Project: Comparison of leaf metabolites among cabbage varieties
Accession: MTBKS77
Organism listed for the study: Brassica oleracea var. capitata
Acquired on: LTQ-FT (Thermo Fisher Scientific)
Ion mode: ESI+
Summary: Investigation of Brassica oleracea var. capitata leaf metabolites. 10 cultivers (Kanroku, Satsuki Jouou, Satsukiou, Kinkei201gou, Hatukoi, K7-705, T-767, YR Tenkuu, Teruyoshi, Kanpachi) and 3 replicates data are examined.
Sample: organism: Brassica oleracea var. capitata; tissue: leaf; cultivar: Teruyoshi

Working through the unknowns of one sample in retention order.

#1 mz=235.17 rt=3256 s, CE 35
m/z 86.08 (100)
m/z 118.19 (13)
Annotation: Composition C10H23N2O4+; not identified further. This scan alone may not settle the call. Estimated probability 0.97. The spectrum may be mixed.

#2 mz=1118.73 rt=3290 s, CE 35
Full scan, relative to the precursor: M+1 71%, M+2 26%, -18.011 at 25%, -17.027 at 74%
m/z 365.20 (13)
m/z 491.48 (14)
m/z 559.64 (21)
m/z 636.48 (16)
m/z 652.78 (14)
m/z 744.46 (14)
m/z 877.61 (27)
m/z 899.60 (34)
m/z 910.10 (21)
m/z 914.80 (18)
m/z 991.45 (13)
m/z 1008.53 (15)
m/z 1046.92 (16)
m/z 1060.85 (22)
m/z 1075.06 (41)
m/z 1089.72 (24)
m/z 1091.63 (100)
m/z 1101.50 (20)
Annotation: Tentative composition C60H96N9O11+. This ion alone may not settle the call.

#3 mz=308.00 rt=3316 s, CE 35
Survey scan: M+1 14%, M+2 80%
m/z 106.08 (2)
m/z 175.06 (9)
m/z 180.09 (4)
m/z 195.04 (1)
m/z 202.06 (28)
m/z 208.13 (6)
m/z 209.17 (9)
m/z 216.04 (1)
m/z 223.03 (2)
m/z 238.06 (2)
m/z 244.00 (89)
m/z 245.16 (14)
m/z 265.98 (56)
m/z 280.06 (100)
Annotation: Likely inorganic or metal-containing ion. This scan alone may not settle the call. Estimated probability 0.78.

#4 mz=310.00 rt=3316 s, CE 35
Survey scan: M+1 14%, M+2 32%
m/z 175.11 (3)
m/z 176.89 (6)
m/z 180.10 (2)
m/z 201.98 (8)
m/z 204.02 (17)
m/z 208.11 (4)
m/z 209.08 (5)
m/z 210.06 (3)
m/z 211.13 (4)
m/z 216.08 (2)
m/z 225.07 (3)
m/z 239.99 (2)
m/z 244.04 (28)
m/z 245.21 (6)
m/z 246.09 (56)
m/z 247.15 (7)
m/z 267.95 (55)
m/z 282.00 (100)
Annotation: Likely inorganic or metal-containing ion. This scan alone may not settle the call. Estimated probability 0.78.

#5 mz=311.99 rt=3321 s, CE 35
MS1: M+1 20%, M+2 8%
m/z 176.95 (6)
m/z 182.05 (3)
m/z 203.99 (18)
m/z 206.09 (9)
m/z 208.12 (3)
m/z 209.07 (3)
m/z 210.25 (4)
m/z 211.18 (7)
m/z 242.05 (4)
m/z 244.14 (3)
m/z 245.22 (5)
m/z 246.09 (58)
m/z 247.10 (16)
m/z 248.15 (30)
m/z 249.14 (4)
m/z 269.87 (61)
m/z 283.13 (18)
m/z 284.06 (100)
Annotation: Likely inorganic or metal-containing ion. This scan alone may not settle the call. Estimated probability 0.78.

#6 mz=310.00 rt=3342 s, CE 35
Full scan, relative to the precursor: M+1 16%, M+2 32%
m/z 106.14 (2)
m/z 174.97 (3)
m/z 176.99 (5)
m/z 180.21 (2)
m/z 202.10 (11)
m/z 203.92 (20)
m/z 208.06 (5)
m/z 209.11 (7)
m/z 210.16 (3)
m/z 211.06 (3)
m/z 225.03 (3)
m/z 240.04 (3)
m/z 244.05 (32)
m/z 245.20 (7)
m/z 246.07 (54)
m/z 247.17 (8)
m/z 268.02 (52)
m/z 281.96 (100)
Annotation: Likely inorganic or metal-containing ion. This scan alone may not settle the call. Estimated probability 0.78.

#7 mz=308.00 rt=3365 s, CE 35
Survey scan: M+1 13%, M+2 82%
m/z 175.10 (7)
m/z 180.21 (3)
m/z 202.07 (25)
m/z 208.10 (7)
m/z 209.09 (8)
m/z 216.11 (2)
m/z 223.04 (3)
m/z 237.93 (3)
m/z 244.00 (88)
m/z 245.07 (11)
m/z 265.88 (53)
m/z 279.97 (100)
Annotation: Likely inorganic or metal-containing ion. This scan alone may not settle the call. Estimated probability 0.78.

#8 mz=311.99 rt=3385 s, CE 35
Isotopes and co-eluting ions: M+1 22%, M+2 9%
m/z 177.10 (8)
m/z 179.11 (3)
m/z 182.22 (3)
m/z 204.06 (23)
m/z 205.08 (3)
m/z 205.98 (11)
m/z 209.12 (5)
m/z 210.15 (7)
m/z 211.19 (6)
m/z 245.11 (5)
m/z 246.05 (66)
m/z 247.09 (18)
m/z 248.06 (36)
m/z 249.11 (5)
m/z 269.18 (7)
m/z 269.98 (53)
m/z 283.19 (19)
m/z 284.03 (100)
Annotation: Likely inorganic or metal-containing ion. This scan alone may not settle the call. Estimated probability 0.78.

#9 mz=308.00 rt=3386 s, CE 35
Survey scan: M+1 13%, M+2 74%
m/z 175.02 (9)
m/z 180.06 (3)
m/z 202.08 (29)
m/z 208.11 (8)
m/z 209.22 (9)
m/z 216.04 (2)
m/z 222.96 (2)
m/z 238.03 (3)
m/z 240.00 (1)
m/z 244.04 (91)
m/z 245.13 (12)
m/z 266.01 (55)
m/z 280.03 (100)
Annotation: Likely inorganic or metal-containing ion. This scan alone may not settle the call. Estimated probability 0.78.

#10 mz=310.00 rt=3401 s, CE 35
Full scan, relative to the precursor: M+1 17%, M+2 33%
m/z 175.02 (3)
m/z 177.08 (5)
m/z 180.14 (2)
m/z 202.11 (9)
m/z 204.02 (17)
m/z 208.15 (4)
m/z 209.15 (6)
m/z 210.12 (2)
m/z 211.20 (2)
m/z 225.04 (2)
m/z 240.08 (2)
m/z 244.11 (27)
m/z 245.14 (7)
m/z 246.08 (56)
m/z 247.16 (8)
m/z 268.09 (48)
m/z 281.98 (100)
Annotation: Likely inorganic or metal-containing ion. This scan alone may not settle the call. Estimated probability 0.78.
